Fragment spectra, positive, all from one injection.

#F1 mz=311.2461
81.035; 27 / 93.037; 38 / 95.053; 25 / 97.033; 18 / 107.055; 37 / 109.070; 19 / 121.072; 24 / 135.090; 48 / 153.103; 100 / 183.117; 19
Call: No formula scored well. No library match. Eluted at 6.7 min.

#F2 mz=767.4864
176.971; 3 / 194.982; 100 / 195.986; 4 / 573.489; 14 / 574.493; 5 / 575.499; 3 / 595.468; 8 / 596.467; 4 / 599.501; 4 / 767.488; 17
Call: Tentative composition C40H73NaO10P+. Eluted at 8.8 min.
Peak formulas, by exact mass: m/z 767.488 C40H73NaO10P+ precursor; m/z 194.982 C6H5NaO4P+

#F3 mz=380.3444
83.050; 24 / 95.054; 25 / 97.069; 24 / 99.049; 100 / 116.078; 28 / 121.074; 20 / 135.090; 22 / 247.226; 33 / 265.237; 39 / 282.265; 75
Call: No formula scored well. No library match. Eluted at 7.5 min.

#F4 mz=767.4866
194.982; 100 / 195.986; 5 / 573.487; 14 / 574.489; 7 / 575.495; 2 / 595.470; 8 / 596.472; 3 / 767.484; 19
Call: Tentative composition C40H73NaO10P+. Eluted at 8.2 min.

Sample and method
Species named by the depositors: Rivulariaceae
Mass spectrometer: maXis
This injection: method: C18 reversed phase LC-MS/MS, maXis Q-TOF, ESI
Study: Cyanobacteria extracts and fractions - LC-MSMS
Keywords: Rivulariaceae, Cyanobacteria
